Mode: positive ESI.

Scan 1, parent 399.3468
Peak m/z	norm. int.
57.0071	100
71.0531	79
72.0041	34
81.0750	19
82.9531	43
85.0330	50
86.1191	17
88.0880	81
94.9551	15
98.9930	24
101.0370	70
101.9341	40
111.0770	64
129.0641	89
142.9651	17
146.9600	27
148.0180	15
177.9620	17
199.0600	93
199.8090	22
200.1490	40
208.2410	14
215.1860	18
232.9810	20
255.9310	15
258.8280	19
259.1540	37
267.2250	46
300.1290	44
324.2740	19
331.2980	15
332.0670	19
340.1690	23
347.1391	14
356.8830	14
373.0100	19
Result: Ion formula probably C24H47O4+. This scan alone may not settle the call. Some main peaks are unassigned, so the spectrum may be mixed. Observed at 57.1 min.

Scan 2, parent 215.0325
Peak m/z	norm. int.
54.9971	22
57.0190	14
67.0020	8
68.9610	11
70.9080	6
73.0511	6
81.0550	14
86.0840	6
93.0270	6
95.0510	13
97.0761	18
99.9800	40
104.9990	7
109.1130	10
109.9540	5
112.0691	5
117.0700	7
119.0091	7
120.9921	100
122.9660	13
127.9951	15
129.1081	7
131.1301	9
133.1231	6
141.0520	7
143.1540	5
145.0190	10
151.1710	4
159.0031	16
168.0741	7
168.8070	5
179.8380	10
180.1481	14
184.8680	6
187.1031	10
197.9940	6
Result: No annotation. Observed at 57.1 min.

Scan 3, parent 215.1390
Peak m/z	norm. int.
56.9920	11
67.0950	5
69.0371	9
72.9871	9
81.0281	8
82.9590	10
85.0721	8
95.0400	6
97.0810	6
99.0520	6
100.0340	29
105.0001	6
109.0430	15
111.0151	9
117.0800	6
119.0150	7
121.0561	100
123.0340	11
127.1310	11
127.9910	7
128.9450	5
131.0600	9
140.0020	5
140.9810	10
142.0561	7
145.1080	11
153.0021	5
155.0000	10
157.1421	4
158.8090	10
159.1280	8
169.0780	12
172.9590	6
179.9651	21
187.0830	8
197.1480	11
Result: Ion formula probably C10H19N2O3+. Some main peaks are unassigned, so the spectrum may be mixed. Observed at 57.1 min.

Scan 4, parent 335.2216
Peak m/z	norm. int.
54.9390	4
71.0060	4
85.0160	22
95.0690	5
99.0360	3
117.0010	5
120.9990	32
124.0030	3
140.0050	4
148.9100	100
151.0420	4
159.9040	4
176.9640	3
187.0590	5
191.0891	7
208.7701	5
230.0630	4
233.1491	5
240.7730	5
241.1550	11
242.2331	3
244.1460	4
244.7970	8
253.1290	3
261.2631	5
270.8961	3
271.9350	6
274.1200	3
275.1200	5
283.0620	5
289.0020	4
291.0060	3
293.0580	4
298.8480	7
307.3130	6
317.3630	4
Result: Ion formula probably C20H31O4+. This scan alone may not settle the call. Some main peaks are unassigned, so the spectrum may be mixed. Observed at 57.1 min.

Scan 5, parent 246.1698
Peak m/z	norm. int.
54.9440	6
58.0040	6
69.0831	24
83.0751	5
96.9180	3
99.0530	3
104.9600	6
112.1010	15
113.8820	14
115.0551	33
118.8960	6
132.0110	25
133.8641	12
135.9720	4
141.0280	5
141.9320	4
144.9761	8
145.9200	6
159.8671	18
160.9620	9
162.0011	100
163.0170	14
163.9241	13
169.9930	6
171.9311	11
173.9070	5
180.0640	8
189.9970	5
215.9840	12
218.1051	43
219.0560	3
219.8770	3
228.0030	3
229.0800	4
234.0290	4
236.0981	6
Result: Ion formula probably C12H24NO4+. This scan alone may not settle the call. Some main peaks are unassigned, so the spectrum may be mixed. Observed at 57.1 min.

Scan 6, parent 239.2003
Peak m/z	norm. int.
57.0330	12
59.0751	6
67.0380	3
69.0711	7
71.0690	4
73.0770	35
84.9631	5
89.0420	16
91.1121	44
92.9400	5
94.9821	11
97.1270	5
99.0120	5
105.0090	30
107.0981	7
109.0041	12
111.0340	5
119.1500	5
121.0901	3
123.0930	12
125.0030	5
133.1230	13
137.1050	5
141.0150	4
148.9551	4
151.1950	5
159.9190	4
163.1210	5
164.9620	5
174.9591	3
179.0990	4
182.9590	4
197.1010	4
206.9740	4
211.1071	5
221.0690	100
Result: Ion formula probably C15H27O2+. Another ion of the same compound would help confirm this. Some main peaks are unassigned, so the spectrum may be mixed. Observed at 57.1 min.

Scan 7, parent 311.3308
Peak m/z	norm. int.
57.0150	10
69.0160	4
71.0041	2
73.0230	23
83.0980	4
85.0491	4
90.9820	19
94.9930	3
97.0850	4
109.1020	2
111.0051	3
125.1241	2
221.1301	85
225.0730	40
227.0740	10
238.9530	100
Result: Likely siloxane background ion. This scan alone may not settle the call. (p = 0.93). Observed at 57.1 min.

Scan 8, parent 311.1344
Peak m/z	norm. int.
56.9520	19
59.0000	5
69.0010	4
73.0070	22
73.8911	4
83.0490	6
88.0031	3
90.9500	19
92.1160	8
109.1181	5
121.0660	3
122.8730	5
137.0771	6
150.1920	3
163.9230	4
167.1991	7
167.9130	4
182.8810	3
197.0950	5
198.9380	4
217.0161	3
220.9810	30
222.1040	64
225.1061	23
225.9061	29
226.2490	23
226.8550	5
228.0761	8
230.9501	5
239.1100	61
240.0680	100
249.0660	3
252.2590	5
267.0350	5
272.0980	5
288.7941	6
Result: Likely siloxane background ion. This scan alone may not settle the call. (p = 0.93). Observed at 57.1 min.

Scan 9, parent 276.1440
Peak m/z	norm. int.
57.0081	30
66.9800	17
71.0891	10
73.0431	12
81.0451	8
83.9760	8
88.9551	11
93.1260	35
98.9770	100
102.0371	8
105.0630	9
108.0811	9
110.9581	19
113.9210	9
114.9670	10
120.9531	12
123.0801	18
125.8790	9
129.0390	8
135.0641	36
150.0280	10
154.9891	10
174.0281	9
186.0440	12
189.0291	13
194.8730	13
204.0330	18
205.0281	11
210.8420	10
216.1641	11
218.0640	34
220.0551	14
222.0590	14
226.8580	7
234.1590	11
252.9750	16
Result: Unknown. Observed at 57.1 min.

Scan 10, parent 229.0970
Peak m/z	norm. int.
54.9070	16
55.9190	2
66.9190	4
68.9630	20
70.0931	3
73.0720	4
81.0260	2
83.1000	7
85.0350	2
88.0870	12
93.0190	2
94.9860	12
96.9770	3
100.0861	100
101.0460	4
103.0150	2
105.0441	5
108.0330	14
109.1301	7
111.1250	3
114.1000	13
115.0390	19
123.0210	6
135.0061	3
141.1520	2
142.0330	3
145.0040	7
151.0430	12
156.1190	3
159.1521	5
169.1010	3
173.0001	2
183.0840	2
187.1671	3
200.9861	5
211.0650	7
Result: Unassigned. Observed at 57.1 min.

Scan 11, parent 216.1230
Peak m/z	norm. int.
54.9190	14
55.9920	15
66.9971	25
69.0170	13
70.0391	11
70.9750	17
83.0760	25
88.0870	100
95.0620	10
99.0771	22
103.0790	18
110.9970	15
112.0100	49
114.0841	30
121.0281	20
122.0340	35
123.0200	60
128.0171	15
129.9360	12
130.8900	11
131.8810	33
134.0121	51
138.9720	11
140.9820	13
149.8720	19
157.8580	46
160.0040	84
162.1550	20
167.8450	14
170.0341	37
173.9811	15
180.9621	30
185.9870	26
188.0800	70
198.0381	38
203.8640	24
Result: Ion formula probably C10H18NO4+. Some main peaks are unassigned, so the spectrum may be mixed. Observed at 57.1 min.

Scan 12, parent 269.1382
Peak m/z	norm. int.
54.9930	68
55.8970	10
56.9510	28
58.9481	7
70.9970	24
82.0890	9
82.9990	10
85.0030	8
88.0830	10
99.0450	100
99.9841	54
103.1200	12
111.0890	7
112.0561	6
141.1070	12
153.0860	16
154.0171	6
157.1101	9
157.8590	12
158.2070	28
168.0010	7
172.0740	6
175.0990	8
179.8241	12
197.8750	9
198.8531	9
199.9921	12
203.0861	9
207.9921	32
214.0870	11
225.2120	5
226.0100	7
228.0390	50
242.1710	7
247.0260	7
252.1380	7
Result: Ion formula probably C14H21O5+. Another ion of the same compound would help confirm this. Some main peaks are unassigned, so the spectrum may be mixed. Observed at 57.1 min.

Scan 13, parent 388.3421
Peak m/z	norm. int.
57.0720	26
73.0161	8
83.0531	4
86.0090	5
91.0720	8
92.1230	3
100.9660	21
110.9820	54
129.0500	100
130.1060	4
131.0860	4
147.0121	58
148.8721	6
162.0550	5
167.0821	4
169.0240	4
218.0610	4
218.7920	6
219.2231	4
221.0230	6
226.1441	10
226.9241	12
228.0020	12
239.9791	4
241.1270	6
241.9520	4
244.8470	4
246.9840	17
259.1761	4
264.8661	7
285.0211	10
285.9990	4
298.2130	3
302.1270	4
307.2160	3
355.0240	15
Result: Ion formula probably C22H46NO4+. Some main peaks are unassigned, so the spectrum may be mixed. Observed at 57.1 min.

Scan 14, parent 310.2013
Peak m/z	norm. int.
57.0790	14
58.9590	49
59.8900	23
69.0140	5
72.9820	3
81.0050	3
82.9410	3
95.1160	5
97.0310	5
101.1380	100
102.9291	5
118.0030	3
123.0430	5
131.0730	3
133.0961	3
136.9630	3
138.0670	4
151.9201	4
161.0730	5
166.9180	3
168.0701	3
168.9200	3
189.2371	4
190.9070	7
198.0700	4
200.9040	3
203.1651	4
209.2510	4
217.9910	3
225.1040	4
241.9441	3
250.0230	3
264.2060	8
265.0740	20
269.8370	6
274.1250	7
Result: Ion formula probably C17H28NO4+. Some main peaks are unassigned, so the spectrum may be mixed. Observed at 57.1 min.

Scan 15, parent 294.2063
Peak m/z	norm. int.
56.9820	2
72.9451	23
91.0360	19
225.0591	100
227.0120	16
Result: Ion formula probably C17H28NO3+. Some main peaks are unassigned, so the spectrum may be mixed. Observed at 57.1 min.

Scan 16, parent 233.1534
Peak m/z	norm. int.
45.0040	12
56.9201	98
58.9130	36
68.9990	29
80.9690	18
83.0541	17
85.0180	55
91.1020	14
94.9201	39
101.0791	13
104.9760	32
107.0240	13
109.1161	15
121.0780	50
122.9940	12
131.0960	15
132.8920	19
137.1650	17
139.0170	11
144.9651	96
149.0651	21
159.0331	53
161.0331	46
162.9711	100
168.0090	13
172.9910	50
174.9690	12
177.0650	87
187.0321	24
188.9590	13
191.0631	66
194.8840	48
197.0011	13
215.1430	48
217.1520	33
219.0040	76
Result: Ion formula probably C15H21O2+. Some main peaks are unassigned, so the spectrum may be mixed. Observed at 57.1 min.

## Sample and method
Sample origin: Homo sapiens
Instrument: Orbitrap Eclipse
Method: MS/MS in quadrupole linear ion trap
Material: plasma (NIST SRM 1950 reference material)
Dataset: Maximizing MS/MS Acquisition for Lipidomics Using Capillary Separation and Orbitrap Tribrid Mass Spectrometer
Keywords: lipidomics, nanoLC, tribrid instrument
